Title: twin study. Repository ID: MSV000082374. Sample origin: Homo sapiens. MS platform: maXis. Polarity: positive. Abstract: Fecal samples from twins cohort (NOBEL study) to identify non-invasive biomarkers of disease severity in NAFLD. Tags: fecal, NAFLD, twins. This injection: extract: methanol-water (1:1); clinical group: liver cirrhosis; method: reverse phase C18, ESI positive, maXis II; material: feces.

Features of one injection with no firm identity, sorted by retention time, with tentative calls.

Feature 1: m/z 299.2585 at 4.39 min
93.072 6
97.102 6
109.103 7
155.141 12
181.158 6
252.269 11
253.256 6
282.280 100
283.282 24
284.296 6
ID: Composition C18H35O3+; not identified further. A better scan would help confirm this. Some main peaks are unassigned, so the spectrum may be mixed.

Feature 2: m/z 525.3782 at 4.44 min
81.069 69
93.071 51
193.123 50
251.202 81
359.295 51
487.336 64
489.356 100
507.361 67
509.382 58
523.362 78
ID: Best ion formula, uncertain: C30H53O7+.

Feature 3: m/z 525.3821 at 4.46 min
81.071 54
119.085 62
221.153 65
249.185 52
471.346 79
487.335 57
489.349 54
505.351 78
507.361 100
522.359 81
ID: Fragments with one fitting formula: 119.085 C9H11+. No formula scored well. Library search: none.

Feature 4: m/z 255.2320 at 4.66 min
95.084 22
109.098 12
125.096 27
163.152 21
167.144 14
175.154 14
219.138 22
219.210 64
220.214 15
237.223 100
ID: Best ion formula, uncertain: C16H31O2+.

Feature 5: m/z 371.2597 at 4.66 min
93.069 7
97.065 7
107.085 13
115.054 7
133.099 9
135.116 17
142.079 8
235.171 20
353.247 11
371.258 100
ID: Fragments with one fitting formula: 135.116 C10H15+, 115.054 C9H7+, 107.085 C8H11+, 97.065 C6H9O+, 93.069 C7H9+. No formula scored well. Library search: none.

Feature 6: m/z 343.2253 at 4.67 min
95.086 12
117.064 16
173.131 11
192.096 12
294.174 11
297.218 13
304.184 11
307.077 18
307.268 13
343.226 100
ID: Best ion formula, uncertain: C20H32NaO3+. A better scan would help confirm this.

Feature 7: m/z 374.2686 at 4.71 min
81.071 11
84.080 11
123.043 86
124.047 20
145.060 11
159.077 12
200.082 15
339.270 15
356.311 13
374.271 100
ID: Fragments with one fitting formula: 159.077 C6H11N2O3+, 145.060 C5H9N2O3+, 84.080 C5H10N+. No formula scored well. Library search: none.

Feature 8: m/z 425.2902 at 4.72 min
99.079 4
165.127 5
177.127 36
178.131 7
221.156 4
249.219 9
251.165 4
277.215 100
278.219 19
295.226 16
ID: Fragments with one fitting formula: 165.127 C11H17O+. Candidate ion formulas, none certain: C24H41O6+ 0.11; C25H37N4O2+ 0.09. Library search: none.

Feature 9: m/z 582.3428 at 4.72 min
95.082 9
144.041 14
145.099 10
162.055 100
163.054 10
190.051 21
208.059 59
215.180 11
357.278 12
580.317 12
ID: Fragments with one fitting formula: 163.054 C13H7+. No formula scored well. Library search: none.

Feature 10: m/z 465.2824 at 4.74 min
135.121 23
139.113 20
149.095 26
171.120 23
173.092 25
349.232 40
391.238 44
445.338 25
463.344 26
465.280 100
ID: Fragments with one fitting formula: 173.092 C7H13N2O3+. No formula scored well. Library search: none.

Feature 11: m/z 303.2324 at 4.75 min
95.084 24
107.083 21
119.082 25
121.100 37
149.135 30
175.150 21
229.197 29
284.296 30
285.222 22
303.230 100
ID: Composition C20H31O2+; not identified further. A better scan would help confirm this.

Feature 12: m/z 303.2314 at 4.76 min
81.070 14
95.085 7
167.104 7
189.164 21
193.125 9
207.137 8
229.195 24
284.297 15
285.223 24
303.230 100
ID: Composition C20H31O2+; not identified further.

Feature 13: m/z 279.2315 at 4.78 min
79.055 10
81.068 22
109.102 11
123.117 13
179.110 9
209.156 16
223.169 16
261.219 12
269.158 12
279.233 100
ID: Precursor loses C4H8 to 223.169. No formula scored well. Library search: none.

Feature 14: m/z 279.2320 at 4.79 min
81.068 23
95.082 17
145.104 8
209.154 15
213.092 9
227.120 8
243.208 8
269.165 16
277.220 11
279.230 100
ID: Composition C18H31O2+; not identified further. A better scan would help confirm this.

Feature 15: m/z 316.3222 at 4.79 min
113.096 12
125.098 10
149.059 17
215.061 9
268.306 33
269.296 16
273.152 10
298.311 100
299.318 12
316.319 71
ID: Precursor loses H2O to 298.311. Fragments with one fitting formula: 113.096 C7H13O+. No formula scored well. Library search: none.

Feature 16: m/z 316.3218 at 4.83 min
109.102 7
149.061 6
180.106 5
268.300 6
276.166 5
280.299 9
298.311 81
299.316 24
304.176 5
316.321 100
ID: Best ion formula, uncertain: C19H42NO2+. A better scan would help confirm this.

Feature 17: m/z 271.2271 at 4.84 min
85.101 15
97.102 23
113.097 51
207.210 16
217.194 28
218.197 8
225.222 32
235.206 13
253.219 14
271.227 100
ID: Composition C16H31O3+; not identified further. A better scan would help confirm this.

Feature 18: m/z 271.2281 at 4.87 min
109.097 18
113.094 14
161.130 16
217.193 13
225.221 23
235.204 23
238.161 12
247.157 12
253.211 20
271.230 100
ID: No formula scored well. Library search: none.

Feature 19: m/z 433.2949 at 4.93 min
199.147 7 C15H19+
309.256 58 C23H33+
310.261 9
337.252 33 C24H33O+ (loss of C2H8O4)
355.262 100 C24H35O2+ (loss of C2H6O3)
356.265 21
413.304 7
415.285 24
431.269 7
433.299 7 C26H41O5+ (precursor)
ID: C26H41O5+; most likely C26H40O5 as [M+H]+. No structure assigned.
Structure candidates for C26H40O5 [M+H]+, most likely first: CC(=O)OC1CCC2(C)C(CCC3C2CC(=O)C2(C)C(C(C)CCC(=O)O)CCC32)C1 0.44 | something else 0.56

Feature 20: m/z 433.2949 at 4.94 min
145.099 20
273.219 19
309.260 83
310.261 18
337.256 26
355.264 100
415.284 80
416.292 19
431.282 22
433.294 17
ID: Composition C26H41O5+; not identified further. A better scan would help confirm this.

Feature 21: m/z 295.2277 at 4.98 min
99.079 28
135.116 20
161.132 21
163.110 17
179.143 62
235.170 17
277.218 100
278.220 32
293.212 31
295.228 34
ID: Fragments with one fitting formula: 161.132 C12H17+. No formula scored well. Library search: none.

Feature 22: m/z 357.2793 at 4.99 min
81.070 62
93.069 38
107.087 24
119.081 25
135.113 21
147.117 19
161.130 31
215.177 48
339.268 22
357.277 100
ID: Best ion formula, uncertain: C24H37O2+.

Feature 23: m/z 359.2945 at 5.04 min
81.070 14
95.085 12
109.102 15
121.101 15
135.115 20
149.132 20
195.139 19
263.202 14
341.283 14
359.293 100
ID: Tentatively Lithocholic acid, CC(CCC(=O)O)C1CCC2C3CCC4CC(O)CCC4(C)C3CCC12C (C24H40O3, [M+H-H2O]+).

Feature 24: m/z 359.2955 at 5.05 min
109.101 16 C8H13+
121.103 14
135.117 25 C10H15+
149.133 22
163.148 18 C12H19+
177.164 14 C13H21+
195.137 24 C12H19O2+
323.275 14
341.284 22 C24H37O+ (loss of H2O)
359.296 100 C24H39O2+ (precursor)
ID: Tentatively Lithocholic acid, CC(CCC(=O)O)C1CCC2C3CCC4CC(O)CCC4(C)C3CCC12C (C24H40O3, [M+H-H2O]+).
Structure candidates for C24H40O3 [M+H-H2O]+, most likely first: Lithocholic acid, CC(CCC(=O)O)C1CCC2C3CCC4CC(O)CCC4(C)C3CCC12C 0.52 | CC(CCC(=O)O)C1CCC2C3CCC4(O)CCCCC4(C)C3CCC12C 0.04 | CC(CCC(=O)O)C1CCC2C3CCC4CCCC(O)C4(C)C3CCC12C 0.04 | something else 0.40

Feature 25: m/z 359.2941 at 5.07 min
135.117 9 C10H15+
149.133 12 C11H17+
163.148 11 C12H19+
195.137 13 C12H19O2+
209.152 8 C13H21O2+
249.185 8 C16H25O2+
263.199 9 C17H27O2+ (loss of C7H12)
323.272 12 C24H35+ (loss of 2 H2O)
341.285 13
359.294 100 C24H39O2+ (precursor)
ID: Tentatively Lithocholic acid, CC(CCC(=O)O)C1CCC2C3CCC4CC(O)CCC4(C)C3CCC12C (C24H40O3, [M+H-H2O]+).
Structure candidates for C24H40O3 [M+H-H2O]+, most likely first: Lithocholic acid, CC(CCC(=O)O)C1CCC2C3CCC4CC(O)CCC4(C)C3CCC12C 0.52 | CC(CCC(=O)O)C1CCC2C3CCC4(O)CCCCC4(C)C3CCC12C 0.04 | CC(CCC(=O)O)C1CCC2C3CCC4CCCC(O)C4(C)C3CCC12C 0.04 | something else 0.40

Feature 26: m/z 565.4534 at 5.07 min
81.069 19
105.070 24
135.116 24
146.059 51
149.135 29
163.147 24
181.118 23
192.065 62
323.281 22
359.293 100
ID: Fragments with one fitting formula: 163.147 C12H19+, 135.116 C10H15+, 105.070 C8H9+. No formula scored well. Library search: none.

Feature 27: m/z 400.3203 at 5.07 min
85.064 18 C5H9O+
95.085 32 C7H11+
105.068 23
121.100 32 C9H13+
123.116 25 C9H15+
135.116 21 C10H15+
137.134 20
323.273 100 C24H35+ (loss of C2H7NO2)
341.277 37
359.295 71 C24H39O2+ (loss of C2H3N)
ID: Best ion formula, uncertain: C26H42NO2+.

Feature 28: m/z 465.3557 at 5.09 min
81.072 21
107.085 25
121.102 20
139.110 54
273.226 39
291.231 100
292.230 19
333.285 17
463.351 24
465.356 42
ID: Best ion formula, uncertain: C28H49O5+. This spectrum alone may not be enough to confirm it.

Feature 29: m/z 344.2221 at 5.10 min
84.078 3
85.064 2 C5H9O+
86.096 9 C5H12N+
112.066 4
135.043 26 C8H7O2+
136.045 5
315.921 3
324.283 2
326.279 2
344.221 100 C21H30NO3+ (precursor)
ID: C21H30NO3+; most likely C21H29NO3 as [M+H]+. No structure assigned.
Structure candidates for C21H29NO3 [M+H]+, most likely first: Piperolein B, O=C(CCCCCCC=Cc1ccc2c(c1)OCO2)N1CCCCC1 0.20 | something else 0.80

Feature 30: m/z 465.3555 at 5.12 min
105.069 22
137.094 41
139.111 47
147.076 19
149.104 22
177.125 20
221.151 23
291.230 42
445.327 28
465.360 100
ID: Fragments with one fitting formula: 147.076 C5H11N2O3+, 139.111 C9H15O+, 105.069 C8H9+. No formula scored well. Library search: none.

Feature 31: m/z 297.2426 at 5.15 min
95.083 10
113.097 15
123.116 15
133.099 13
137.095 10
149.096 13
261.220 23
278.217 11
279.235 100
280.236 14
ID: Best ion formula, uncertain: C18H33O3+.

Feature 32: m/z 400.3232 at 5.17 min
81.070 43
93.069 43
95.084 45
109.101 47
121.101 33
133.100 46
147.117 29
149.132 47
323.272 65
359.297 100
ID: Fragments with one fitting formula: 149.132 C11H17+, 147.117 C11H15+, 121.101 C9H13+, 109.101 C8H13+, 93.069 C7H9+, 81.070 C6H9+. No formula scored well. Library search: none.

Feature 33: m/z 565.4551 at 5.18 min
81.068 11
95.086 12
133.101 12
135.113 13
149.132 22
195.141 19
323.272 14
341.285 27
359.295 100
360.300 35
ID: Fragments with one fitting formula: 149.132 C11H17+, 135.113 C5H15N2O2+, 133.101 C10H13+, 95.086 C7H11+. No formula scored well. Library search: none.

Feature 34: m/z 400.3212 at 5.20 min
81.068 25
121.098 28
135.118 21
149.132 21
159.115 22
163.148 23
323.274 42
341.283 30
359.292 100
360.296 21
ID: Composition C26H42NO2+; not identified further.
